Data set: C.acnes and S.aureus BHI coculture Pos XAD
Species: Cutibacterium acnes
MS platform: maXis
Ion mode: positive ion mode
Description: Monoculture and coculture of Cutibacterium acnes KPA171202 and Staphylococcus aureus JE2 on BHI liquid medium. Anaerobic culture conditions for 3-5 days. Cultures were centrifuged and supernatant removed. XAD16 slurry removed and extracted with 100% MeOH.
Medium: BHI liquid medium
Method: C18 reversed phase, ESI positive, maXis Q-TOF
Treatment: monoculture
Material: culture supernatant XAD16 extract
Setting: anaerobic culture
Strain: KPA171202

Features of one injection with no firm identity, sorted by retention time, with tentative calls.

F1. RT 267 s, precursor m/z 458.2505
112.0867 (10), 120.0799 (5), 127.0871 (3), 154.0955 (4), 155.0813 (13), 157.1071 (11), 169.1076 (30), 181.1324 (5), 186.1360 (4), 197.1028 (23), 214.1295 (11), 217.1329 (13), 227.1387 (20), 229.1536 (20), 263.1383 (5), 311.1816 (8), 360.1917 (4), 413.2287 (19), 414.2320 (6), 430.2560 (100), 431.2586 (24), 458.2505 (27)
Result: Likely formula C22H31N7O4 ([M+H]+, ion C22H32N7O4+).
Peak formulas, by exact mass: m/z 458.2505 C22H32N7O4+ precursor; m/z 430.2560 C21H32N7O3+ (CO lost); m/z 413.2287 C21H29N6O3+ (CH3NO lost); m/z 311.1816 C13H23N6O3+; m/z 263.1383 C14H19N2O3+; m/z 229.1536 C11H21N2O3+; m/z 227.1387 C11H19N2O3+; m/z 217.1329 C13H17N2O+; m/z 214.1295 C8H16N5O2+; m/z 197.1028 C8H13N4O2+; m/z 181.1324 C10H17N2O+; m/z 169.1076 C7H13N4O+; m/z 157.1071 C6H13N4O+; m/z 155.0813 C7H11N2O2+; m/z 120.0799 C8H10N+; m/z 112.0867 C5H10N3+

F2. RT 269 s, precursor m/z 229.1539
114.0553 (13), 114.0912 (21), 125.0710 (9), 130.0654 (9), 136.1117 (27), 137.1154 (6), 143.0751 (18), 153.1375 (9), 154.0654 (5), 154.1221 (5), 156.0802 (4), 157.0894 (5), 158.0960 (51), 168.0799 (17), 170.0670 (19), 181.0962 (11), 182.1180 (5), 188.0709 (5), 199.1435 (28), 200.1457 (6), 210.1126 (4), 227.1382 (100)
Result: Ion formula probably C11H21N2O3+. The call may need more than this one scan.

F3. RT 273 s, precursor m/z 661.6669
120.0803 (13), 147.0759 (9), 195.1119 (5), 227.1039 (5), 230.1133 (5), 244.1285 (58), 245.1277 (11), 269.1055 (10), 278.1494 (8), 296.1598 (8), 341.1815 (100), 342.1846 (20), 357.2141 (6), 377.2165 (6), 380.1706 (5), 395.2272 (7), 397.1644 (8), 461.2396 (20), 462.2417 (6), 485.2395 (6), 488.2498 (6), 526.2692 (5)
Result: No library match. No confident formula. Fragments with one fitting formula: 147.0759 C5H11N2O3+, 120.0803 C8H10N+.

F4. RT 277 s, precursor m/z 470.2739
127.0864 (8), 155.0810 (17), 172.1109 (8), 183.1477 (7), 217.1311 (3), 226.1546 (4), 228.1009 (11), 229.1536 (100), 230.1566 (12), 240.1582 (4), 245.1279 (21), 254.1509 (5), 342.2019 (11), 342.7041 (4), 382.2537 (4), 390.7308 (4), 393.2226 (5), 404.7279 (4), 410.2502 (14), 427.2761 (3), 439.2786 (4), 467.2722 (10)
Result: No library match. No confident formula. Neutral losses: C2H4O2 to 410.2502. Fragments with one fitting formula: 172.1109 C12H14N+, 127.0864 C6H11N2O+.

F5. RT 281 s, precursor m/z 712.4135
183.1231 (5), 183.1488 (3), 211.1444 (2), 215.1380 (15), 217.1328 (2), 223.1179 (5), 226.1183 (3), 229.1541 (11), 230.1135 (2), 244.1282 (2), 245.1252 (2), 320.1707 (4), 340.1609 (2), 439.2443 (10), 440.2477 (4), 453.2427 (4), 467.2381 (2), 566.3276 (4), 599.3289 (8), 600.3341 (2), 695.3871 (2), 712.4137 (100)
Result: Ion formula probably C35H54N9O7+.
Peak formulas, by exact mass: m/z 712.4137 C35H54N9O7+ precursor; m/z 695.3871 C35H51N8O7+ (NH3 lost); m/z 566.3276 C26H44N7O7+; m/z 453.2427 C20H33N6O6+; m/z 245.1252 C10H13N8+; m/z 229.1541 C11H21N2O3+; m/z 226.1183 C10H16N3O3+; m/z 217.1328 C13H17N2O+; m/z 215.1380 C10H19N2O3+; m/z 211.1444 C11H19N2O2+; m/z 183.1488 C10H19N2O+; m/z 183.1231 C8H15N4O+

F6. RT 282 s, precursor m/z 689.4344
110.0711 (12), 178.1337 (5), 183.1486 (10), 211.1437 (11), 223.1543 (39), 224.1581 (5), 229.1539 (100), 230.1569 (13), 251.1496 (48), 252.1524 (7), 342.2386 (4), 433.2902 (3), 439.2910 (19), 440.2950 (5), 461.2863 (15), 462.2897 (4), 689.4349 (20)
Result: [M+H]+ of C34H56N8O7; a weak lead is CC(C)CC(NC(=O)C1CCCN1C(=O)C(CC(C)C)NC(=O)C1CCCN1C(=O)C(CC(C)C)NC(=O)C(N)Cc1cnc[nH]1)C(=O)O or something close to it.
Possible structures for C34H56N8O7 [M+H]+ (probability): CC(C)CC(NC(=O)C1CCCN1C(=O)C(CC(C)C)NC(=O)C1CCCN1C(=O)C(CC(C)C)NC(=O)C(N)Cc1cnc[nH]1)C(=O)O: 0.31; CC(C)CC(N)C(=O)NC(Cc1cnc[nH]1)C(=O)NC(CC(C)C)C(=O)N1CCCC1C(=O)NC(CC(C)C)C(=O)N1CCCC1C(=O)O: 0.04; other: 0.65
Peak formulas, by exact mass: m/z 689.4349 C34H57N8O7+ precursor; m/z 251.1496 C12H19N4O2+; m/z 229.1539 C11H21N2O3+; m/z 211.1437 C11H19N2O2+; m/z 183.1486 C10H19N2O+; m/z 178.1337 C10H16N3+; m/z 110.0711 C5H8N3+

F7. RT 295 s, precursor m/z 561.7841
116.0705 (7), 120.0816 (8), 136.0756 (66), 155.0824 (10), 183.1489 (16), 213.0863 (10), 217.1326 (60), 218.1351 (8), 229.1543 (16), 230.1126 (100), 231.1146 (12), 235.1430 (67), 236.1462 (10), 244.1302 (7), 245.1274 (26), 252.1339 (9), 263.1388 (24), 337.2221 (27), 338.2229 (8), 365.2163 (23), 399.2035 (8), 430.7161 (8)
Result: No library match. No confident formula. Fragments with one fitting formula: 136.0756 C8H10NO+, 116.0705 C5H10NO2+.

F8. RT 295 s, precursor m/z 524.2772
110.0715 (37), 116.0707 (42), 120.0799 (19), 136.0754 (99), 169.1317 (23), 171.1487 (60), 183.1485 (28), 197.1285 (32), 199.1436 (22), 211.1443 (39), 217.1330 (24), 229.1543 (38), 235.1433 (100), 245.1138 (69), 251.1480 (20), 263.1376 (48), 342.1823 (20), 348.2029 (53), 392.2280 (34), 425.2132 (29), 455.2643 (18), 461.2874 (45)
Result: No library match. No confident formula. Fragments with one fitting formula: 136.0754 C8H10NO+, 120.0799 C8H10N+, 116.0707 C5H10NO2+.

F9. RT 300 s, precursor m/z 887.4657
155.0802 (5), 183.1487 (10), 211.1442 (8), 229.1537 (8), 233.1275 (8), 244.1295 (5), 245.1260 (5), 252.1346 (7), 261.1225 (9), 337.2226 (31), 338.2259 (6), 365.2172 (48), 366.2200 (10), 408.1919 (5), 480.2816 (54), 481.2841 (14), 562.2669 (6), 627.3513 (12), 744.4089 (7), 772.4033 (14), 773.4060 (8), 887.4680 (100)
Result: Likely formula C46H62N8O10 ([M+H]+, ion C46H63N8O10+).
Possible structures for C46H62N8O10 [M+H]+ (probability): CCC(C)C(NC(=O)C1CCCN1C(=O)CNC(=O)C1CCCN1C(=O)C(Cc1ccccc1)NC(=O)C1CCCN1C(=O)C(N)Cc1ccc(O)cc1)C(=O)N1CCCC1C(=O)O: 0.30; CC(C)CC(NC(=O)C1CCCN1C(=O)CNC(=O)C1CCCN1C(=O)C(Cc1ccccc1)NC(=O)C1CCCN1C(=O)C(N)Cc1ccc(O)cc1)C(=O)N1CCCC1C(=O)O (in silico): 0.03; other: 0.67
Peak formulas, by exact mass: m/z 887.4680 C46H63N8O10+ precursor; m/z 261.1225 C14H17N2O3+; m/z 233.1275 C13H17N2O2+; m/z 229.1537 C11H21N2O3+; m/z 211.1442 C11H19N2O2+; m/z 183.1487 C10H19N2O+; m/z 155.0802 C7H11N2O2+

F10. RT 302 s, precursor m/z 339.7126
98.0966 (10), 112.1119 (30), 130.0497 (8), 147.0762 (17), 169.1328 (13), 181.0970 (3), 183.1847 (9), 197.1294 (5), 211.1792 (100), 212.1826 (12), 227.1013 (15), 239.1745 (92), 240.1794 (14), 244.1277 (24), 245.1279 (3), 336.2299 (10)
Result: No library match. No confident formula. Fragments with one fitting formula: 130.0497 C5H8NO3+, 112.1119 C7H14N+, 98.0966 C6H12N+.

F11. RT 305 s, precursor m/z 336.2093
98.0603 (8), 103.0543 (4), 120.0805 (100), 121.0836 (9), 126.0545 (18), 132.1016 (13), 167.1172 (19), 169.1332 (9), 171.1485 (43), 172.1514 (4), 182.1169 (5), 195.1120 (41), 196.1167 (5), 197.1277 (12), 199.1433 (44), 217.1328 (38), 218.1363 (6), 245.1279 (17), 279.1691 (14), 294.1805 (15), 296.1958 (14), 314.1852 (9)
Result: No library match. No confident formula. Fragments with one fitting formula: 169.1332 C9H17N2O+, 120.0805 C8H10N+, 98.0603 C5H8NO+.

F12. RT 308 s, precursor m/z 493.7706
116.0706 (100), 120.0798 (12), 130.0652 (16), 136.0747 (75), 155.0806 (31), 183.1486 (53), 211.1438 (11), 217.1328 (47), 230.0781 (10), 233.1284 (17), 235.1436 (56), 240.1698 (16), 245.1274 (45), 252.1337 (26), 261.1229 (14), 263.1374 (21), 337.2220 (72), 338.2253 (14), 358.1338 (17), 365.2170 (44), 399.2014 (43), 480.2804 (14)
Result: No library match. No confident formula. Fragments with one fitting formula: 130.0652 C9H8N+, 120.0798 C8H10N+, 116.0706 C5H10NO2+.

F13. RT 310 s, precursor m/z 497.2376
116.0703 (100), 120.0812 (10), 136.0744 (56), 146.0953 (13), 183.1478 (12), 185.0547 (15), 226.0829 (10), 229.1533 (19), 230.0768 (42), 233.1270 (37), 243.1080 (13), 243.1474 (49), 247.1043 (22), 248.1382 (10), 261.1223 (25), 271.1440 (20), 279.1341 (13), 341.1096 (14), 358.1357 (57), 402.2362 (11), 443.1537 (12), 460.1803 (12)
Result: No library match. No confident formula. Fragments with one fitting formula: 146.0953 C10H12N+, 120.0812 C8H10N+, 116.0703 C5H10NO2+.

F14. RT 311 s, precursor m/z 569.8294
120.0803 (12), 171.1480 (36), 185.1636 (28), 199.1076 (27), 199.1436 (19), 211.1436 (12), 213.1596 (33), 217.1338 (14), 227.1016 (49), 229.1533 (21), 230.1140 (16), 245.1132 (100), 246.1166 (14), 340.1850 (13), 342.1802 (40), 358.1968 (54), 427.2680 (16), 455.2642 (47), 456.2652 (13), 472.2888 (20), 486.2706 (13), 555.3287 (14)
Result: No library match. No confident formula. Fragments with one fitting formula: 120.0803 C8H10N+.

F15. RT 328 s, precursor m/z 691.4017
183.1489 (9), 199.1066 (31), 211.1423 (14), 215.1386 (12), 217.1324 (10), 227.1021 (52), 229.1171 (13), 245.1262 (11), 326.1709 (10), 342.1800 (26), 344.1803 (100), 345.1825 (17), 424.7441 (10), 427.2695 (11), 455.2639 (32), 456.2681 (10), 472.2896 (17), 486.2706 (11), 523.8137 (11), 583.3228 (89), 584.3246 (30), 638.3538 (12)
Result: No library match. No confident formula.

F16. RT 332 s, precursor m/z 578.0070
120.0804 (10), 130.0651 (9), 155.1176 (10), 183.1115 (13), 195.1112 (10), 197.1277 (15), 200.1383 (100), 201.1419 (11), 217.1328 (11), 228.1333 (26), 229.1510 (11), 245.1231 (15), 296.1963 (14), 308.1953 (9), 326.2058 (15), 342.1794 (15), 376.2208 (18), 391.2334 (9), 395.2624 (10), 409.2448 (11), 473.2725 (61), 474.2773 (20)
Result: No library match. No confident formula. Fragments with one fitting formula: 155.1176 C8H15N2O+, 130.0651 C9H8N+, 120.0804 C8H10N+.

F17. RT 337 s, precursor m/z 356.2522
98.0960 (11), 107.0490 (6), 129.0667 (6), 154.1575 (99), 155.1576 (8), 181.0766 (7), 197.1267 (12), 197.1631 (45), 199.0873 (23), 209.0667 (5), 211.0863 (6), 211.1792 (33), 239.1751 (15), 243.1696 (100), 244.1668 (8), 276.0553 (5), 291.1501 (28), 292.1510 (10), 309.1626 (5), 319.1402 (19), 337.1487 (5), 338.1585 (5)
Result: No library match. Ranked ion formulas (unconfirmed): C18H34N3O4+ (58% of fragment height). Fragments with one fitting formula: 154.1575 C10H20N+, 107.0490 C7H7O+, 98.0960 C6H12N+.

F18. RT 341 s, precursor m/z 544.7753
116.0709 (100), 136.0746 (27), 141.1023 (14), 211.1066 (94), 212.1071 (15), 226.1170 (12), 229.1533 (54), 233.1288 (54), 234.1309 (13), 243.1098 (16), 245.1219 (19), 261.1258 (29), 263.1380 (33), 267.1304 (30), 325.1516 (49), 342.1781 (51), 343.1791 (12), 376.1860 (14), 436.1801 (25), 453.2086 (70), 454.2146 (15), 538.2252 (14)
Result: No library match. No confident formula. Fragments with one fitting formula: 141.1023 C7H13N2O+, 116.0709 C5H10NO2+.

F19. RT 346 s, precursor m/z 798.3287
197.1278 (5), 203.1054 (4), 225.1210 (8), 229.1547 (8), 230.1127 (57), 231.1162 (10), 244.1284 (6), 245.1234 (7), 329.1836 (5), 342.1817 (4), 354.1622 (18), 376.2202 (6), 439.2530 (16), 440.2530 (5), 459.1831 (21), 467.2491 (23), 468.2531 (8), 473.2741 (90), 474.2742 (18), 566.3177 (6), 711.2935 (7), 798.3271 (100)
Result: Likely formula C35H49N7O13 ([M+Na]+, ion C35H49N7NaO13+). This ion alone may not settle the call.
Peak formulas, by exact mass: m/z 798.3271 C35H49N7NaO13+ precursor; m/z 245.1234 C9H17N4O4+; m/z 203.1054 C13H15O2+; m/z 197.1278 C10H17N2O2+

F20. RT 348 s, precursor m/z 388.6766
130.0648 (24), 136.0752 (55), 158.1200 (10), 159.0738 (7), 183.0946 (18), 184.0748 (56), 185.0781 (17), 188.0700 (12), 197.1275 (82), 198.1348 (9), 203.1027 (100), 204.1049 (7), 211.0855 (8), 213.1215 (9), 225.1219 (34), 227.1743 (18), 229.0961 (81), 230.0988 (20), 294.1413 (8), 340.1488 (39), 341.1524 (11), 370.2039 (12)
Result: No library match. No confident formula. Fragments with one fitting formula: 130.0648 C9H8N+.

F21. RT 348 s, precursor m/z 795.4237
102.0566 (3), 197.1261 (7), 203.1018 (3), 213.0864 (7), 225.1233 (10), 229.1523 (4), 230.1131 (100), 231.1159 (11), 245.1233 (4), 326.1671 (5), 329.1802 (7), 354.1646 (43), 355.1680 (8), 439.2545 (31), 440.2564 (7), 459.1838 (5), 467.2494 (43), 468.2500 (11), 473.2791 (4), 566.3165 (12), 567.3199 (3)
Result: Likely formula C36H58N8O12 ([M+H]+, ion C36H59N8O12+).
Possible structures for C36H58N8O12 [M+H]+ (probability): CCC(C)C(NC(=O)C(CCC(=O)O)NC(=O)C(CC(C)C)NC(=O)C1CCC(=O)N1)C(=O)NC(C(=O)N1CCCC1C(=O)NC(CC(N)=O)C(=O)O)C(C)C (in silico): 0.08; CCC(C)C(NC(=O)C1CCC(=O)N1)C(=O)NC(CCC(=O)O)C(=O)NC(C(=O)NC(C(=O)N1CCCC1C(=O)NC(CC(N)=O)C(=O)O)C(C)C)C(C)CC (in silico): 0.03; other: 0.89
Peak formulas, by exact mass: m/z 225.1233 C11H17N2O3+

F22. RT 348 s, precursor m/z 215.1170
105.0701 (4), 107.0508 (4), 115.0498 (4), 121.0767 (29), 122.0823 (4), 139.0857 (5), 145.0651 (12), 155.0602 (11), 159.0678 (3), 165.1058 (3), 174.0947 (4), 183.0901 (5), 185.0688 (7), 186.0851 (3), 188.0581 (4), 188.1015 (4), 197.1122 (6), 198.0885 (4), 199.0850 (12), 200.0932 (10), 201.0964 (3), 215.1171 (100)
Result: Ion formula probably C13H15N2O+. The call may need more than this one scan.
